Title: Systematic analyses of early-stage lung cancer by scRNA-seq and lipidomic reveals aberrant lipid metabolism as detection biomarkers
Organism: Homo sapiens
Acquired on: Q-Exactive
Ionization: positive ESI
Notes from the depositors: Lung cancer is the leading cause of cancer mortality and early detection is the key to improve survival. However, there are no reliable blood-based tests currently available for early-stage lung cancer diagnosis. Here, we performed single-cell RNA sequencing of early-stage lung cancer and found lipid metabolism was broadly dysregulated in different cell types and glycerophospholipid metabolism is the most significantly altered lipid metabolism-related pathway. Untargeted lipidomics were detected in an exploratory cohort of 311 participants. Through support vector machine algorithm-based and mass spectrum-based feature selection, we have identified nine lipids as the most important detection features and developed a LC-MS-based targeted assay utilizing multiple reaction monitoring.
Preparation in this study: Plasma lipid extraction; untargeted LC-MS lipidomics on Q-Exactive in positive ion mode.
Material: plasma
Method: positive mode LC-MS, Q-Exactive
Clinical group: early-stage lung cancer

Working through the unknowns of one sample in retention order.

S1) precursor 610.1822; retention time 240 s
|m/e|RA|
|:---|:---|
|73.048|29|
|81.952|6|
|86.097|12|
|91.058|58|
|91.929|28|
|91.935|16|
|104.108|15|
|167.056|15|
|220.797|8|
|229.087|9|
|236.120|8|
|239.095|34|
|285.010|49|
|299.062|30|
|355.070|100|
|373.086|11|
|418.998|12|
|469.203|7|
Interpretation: Likely siloxane background ion. (p = 0.95)

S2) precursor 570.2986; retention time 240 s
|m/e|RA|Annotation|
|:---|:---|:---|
|57.071|6|C4H9+|
|59.061|42||
|61.941|5||
|86.097|8|C5H12N+|
|89.060|40||
|91.930|9||
|104.108|100|C5H14NO+|
|133.086|29||
|177.112|8||
|184.074|12|C10H11NNaO+|
|232.282|6||
|315.128|91||
|316.129|6||
|359.157|10||
|386.658|7||
|386.892|6||
|493.135|7||
|553.270|49||
Interpretation: Best ion formula, uncertain: C30H45NNaO8+. This ion alone may not settle the call. (p = 0.51)

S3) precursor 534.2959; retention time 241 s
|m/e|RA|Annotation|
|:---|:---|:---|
|59.061|7||
|86.097|16|C5H12N+|
|88.113|15|C5H14N+|
|91.929|5||
|91.934|5||
|104.108|100|C5H14NO+|
|119.086|16|C9H11+|
|475.224|21|C21H41KO7P+|
|534.297|63|C24H50KNO7P+ (precursor)|
Interpretation: Probably LPC 16:0, C24H50NO7P, as [M+K]+. (p = 0.82)
